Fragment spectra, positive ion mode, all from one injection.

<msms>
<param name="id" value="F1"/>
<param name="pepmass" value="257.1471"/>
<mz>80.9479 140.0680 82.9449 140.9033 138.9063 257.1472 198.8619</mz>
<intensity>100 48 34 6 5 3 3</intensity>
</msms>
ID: Best ion formula, uncertain: C10H22N2NaO4+. Some main peaks are unassigned, so the spectrum may be mixed. Elutes at 0.3 min.

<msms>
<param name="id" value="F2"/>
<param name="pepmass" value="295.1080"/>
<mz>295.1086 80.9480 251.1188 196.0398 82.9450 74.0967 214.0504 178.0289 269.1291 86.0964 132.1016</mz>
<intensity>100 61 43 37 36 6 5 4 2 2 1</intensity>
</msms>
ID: Precursor loses CO2 to 251.1188. By mass alone: 74.0967 C4H12N+. Elutes at 0.4 min.

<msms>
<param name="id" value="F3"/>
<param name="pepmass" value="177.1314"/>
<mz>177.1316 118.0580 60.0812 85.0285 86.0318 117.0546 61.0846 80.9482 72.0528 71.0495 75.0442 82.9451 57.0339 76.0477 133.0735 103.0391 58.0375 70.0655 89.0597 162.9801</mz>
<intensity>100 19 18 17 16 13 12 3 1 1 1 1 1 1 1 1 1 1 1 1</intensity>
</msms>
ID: Ion formula C8H18NO3+; adduct and structure open. The selected precursor is its M+1 isotope peak. Elutes at 0.4 min.

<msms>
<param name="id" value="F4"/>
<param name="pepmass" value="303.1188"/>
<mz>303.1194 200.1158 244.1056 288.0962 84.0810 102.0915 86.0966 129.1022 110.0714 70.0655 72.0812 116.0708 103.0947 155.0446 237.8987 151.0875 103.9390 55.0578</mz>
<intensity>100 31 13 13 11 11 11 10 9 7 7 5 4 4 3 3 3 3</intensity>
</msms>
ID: Best ion formula, uncertain: C12H19N2O7+. A better scan would help confirm this. Estimated probability 0.74. Elutes at 0.6 min.
Annotated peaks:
70.0655 C4H8N+
72.0812 C4H10N+
84.0810 C5H10N+
86.0966 C5H12N+
102.0915 C5H12NO+
116.0708 C5H10NO2+ (C7H9NO5 lost)
129.1022 C6H13N2O+ (C6H6O6 lost)
151.0875 C8H11N2O+ (C4H8O6 lost)
155.0446 C6H7N2O3+ (C6H12O4 lost)
244.1056 C10H16N2O5+•
288.0962 C11H16N2O7+•
303.1194 precursor
Candidates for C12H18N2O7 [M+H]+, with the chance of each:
Mycosporine-2-glycine, COC1=C(NCC(=O)O)CC(O)(CO)CC1=NCC(=O)O 0.22
CNC1=C(OC)C(=NC(C(=O)O)C(=O)O)CC(O)(CO)C1 (in silico) 0.03
something else 0.75

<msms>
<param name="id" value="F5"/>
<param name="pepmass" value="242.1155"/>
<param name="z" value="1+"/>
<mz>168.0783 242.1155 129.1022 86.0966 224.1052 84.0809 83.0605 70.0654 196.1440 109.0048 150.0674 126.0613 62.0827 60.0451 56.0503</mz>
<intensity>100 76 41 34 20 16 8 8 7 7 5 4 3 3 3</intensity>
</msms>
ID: Precursor loses H2O to 224.1052. By mass alone: 129.1022 C6H13N2O+, 86.0966 C5H12N+, 84.0809 C5H10N+, 83.0605 C4H7N2+, 70.0654 C4H8N+. Elutes at 0.6 min.

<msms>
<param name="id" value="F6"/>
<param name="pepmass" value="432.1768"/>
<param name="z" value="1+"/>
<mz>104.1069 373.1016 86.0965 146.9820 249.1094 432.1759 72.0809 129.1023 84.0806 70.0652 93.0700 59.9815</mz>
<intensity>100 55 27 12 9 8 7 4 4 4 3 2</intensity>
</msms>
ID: A weak lead: LPC 9:2;O, C17H32NO8P, [M+Na]+. Estimated probability 0.65. Elutes at 2.2 min.
Annotated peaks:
72.0809 C4H10N+
86.0965 C5H12N+
104.1069 C5H14NO+
146.9820 C2H5NaO4P+
249.1094 C12H18NaO4+ (C5H14NO4P lost)
373.1016 C14H23NaO8P+ (C3H9N lost)
432.1759 precursor

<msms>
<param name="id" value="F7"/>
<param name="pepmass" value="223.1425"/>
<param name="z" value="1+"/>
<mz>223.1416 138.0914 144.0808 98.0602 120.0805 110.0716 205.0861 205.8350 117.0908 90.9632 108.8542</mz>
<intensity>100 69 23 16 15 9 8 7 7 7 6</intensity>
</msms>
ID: Best ion formula, uncertain: C10H20N2NaO2+. Another ion of the same compound would help confirm this. Estimated probability 0.52. Elutes at 2.3 min.
Annotated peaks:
98.0602 C5H8NO+ (C5H12NNaO lost)
117.0908 C6H13O2+ (C4H7N2Na lost)
120.0805 C8H10N+ (C2H10NNaO2 lost)
138.0914 C8H12NO+ (C2H8NNaO lost)
223.1416 precursor

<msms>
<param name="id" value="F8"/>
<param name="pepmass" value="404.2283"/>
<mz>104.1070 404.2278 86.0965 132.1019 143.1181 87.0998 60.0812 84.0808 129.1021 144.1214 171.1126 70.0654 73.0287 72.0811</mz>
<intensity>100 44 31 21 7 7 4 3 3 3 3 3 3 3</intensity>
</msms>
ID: Best ion formula, uncertain: C19H34NO8+. Another ion of the same compound would help confirm this. Estimated probability 0.69. Elutes at 2.4 min.

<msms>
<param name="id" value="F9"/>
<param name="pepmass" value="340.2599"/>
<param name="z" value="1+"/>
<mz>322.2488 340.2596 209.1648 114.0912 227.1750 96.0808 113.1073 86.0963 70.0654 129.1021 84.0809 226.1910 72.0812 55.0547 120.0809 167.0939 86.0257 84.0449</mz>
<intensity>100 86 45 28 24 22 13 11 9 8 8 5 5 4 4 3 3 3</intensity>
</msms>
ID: Likely O=C1CCCCCNC(=O)CCCCCNC(=O)CCCCCN1 (C18H33N3O3, [M+H]+). Estimated probability 0.73. Elutes at 2.5 min.
Annotated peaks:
55.0547 C4H7+
70.0654 C4H8N+
72.0812 C4H10N+
84.0809 C5H10N+
86.0963 C5H12N+
96.0808 C6H10N+
113.1073 C6H13N2+
114.0912 C6H12NO+
129.1021 C6H13N2O+
209.1648 C12H21N2O+ (C6H13NO2 lost)
226.1910 C12H24N3O+ (C6H10O2 lost)
227.1750 C12H23N2O2+ (C6H11NO lost)
322.2488 C18H32N3O2+ (H2O lost)
340.2596 precursor
Candidates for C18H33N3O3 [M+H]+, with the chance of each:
O=C1CCCCCNC(=O)CCCCCNC(=O)CCCCCN1 0.73
something else 0.27

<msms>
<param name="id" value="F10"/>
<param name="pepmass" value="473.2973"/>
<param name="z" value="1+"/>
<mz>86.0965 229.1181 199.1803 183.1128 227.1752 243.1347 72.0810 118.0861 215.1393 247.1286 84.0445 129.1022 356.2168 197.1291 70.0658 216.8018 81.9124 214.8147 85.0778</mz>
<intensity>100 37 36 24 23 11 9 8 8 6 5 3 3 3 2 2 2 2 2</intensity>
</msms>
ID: Ion formula C22H41N4O7+; adduct and structure open. A better scan would help confirm this. Estimated probability 0.93. Elutes at 2.9 min.
Annotated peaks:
72.0810 C4H10N+
84.0445 C4H6NO+
86.0965 C5H12N+
118.0861 C5H12NO2+
183.1128 C9H15N2O2+
199.1803 C11H23N2O+
215.1393 C10H19N2O3+
227.1752 C12H23N2O2+
229.1181 C10H17N2O4+
243.1347 C11H19N2O4+
247.1286 C10H19N2O5+

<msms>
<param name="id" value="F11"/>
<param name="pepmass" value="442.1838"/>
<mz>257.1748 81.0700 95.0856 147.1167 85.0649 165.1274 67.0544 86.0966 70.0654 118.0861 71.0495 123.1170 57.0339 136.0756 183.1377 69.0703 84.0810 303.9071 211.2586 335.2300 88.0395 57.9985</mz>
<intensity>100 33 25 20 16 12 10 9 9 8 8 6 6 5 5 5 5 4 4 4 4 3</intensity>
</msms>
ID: By mass alone: 165.1274 C11H17O+, 147.1167 C11H15+, 136.0756 C8H10NO+, 123.1170 C9H15+, 118.0861 C5H12NO2+, 95.0856 C7H11+, 86.0966 C5H12N+, 85.0649 C5H9O+, 84.0810 C5H10N+, 81.0700 C6H9+, 71.0495 C4H7O+, 70.0654 C4H8N+, 69.0703 C5H9+, 67.0544 C5H7+, 57.0339 C3H5O+. Candidate ion formulas, none certain: C22H29NNaO7+ (score 0.13, explains 91%). Elutes at 3.3 min.

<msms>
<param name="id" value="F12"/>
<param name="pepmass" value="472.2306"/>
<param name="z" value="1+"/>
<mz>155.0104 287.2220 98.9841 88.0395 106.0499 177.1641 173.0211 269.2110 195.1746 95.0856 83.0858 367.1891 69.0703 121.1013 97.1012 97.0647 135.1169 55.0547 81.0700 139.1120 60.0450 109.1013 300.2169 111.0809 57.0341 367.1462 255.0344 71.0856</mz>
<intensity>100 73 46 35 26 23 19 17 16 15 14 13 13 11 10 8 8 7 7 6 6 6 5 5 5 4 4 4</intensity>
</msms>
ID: By mass alone: 139.1120 C9H15O+, 135.1169 C10H15+, 121.1013 C9H13+, 111.0809 C7H11O+, 109.1013 C8H13+, 106.0499 C3H8NO3+, 97.1012 C7H13+, 97.0647 C6H9O+, 95.0856 C7H11+, 88.0395 C3H6NO2+, 83.0858 C6H11+, 81.0700 C6H9+, 69.0703 C5H9+, 60.0450 C2H6NO+, 55.0547 C4H7+. Candidate ion formulas, none certain: C19H39NO10P+ (score 0.18, explains 100%); C24H35NNaO7+ (score 0.09, explains 100%). Elutes at 3.9 min.

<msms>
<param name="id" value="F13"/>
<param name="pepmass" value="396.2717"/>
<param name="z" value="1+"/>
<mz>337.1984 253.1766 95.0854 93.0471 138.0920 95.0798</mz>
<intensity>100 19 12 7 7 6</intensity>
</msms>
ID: Best ion formula, uncertain: C20H39NNaO5+. Estimated probability 0.72. Elutes at 4.1 min.
Annotated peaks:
95.0854 C7H11+
138.0920 C8H12NO+
253.1766 C13H26NaO3+ (C7H13NO2 lost)
337.1984 C17H30NaO5+ (C3H9N lost)

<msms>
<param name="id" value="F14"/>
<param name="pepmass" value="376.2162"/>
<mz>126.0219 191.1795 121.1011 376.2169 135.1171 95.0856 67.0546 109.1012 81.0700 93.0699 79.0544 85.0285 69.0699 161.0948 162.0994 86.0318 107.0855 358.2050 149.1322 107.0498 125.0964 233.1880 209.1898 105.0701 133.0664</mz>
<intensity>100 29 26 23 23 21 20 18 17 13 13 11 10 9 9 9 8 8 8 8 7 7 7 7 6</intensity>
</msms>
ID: By mass alone: 149.1322 C11H17+, 135.1171 C10H15+, 125.0964 C8H13O+, 121.1011 C9H13+, 109.1012 C8H13+, 107.0855 C8H11+, 105.0701 C8H9+, 95.0856 C7H11+, 93.0699 C7H9+, 85.0285 C4H5O2+, 81.0700 C6H9+, 79.0544 C6H7+, 69.0699 C5H9+, 67.0546 C5H7+. Elutes at 4.2 min.

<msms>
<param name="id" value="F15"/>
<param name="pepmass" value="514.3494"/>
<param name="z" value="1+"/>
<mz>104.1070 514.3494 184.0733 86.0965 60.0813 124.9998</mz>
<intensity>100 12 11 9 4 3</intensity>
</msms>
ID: Best ion formula, uncertain: C24H53NO8P+. Another ion of the same compound would help confirm this. Estimated probability 0.89. Elutes at 4.8 min.
Annotated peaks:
86.0965 C5H12N+
104.1070 C5H14NO+
184.0733 C5H15NO4P+
514.3494 precursor

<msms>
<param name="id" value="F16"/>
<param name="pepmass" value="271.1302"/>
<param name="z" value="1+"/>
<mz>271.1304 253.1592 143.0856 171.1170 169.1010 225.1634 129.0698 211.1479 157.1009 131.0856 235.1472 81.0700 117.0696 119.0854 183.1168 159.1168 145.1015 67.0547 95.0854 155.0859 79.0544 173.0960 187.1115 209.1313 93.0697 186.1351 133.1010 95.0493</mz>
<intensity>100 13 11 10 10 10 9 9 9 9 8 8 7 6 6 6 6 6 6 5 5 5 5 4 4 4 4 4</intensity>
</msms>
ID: Likely formula C15H20O3 ([M+Na]+, ion C15H20NaO3+). Estimated probability 0.94. Elutes at 4.9 min.
Annotated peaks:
67.0547 C5H7+
79.0544 C6H7+ (C9H13NaO3 lost)
81.0700 C6H9+ (C9H11NaO3 lost)
93.0697 C7H9+ (C8H11NaO3 lost)
95.0493 C6H7O+ (C9H13NaO2 lost)
95.0854 C7H11+ (C8H9NaO3 lost)
117.0696 C9H9+ (C6H11NaO3 lost)
119.0854 C9H11+ (C6H9NaO3 lost)
129.0698 C10H9+ (C5H11NaO3 lost)
131.0856 C10H11+ (C5H9NaO3 lost)
133.1010 C10H13+ (C5H7NaO3 lost)
143.0856 C11H11+ (C4H9NaO3 lost)
145.1015 C11H13+ (C4H7NaO3 lost)
155.0859 C12H11+ (C3H9NaO3 lost)
157.1009 C12H13+ (C3H7NaO3 lost)
159.1168 C12H15+ (C3H5NaO3 lost)
169.1010 C13H13+ (C2H7NaO3 lost)
171.1170 C13H15+ (C2H5NaO3 lost)
173.0960 C12H13O+ (C3H7NaO2 lost)
183.1168 C14H15+ (CH5NaO3 lost)
187.1115 C13H15O+ (C2H5NaO2 lost)
271.1304 precursor

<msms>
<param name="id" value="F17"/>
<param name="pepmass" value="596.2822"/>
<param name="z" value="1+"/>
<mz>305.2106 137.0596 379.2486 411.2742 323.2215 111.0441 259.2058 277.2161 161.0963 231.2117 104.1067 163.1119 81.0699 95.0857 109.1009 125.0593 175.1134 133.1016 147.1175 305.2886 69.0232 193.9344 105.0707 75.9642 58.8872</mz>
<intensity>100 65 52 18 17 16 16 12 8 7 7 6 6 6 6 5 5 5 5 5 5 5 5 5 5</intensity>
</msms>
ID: By mass alone: 163.1119 C11H15O+, 133.1016 C10H13+, 125.0593 C7H9O2+, 111.0441 C6H7O2+, 109.1009 C8H13+, 104.1067 C5H14NO+, 95.0857 C7H11+, 81.0699 C6H9+. Elutes at 4.9 min.

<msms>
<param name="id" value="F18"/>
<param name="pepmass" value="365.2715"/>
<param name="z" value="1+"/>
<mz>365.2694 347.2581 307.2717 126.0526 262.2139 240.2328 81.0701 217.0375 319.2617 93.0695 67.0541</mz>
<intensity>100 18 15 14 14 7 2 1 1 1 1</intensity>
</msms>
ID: By mass alone: 93.0695 C7H9+, 81.0701 C6H9+, 67.0541 C5H7+. Elutes at 4.9 min.

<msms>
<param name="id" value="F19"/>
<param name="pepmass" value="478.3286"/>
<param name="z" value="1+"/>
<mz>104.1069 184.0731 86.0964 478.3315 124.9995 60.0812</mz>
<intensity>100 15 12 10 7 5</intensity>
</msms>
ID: Likely formula C24H48NO6P ([M+H]+, ion C24H49NO6P+). Estimated probability 0.90. Elutes at 5.2 min.
Annotated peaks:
60.0812 C3H10N+
86.0964 C5H12N+
104.1069 C5H14NO+
124.9995 C2H6O4P+
184.0731 C5H15NO4P+
478.3315 precursor

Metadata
Source given for the study: environmental samples
MS platform: Q Exactive
Preparation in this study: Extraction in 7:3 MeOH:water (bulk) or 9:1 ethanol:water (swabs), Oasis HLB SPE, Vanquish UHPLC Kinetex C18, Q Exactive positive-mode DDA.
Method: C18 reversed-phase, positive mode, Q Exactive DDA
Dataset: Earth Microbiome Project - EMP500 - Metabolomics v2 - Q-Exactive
